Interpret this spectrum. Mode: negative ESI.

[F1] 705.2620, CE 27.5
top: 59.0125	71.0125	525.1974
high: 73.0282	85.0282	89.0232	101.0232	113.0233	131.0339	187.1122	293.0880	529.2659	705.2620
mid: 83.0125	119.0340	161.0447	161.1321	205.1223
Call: Formula: undetermined. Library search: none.

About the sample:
Organism listed for the study: Hemerocallis fulva
Instrument: Q Exactive
Title: Reference metabolome of Hemerocallis fulva, several tissues, redundant spectra removed
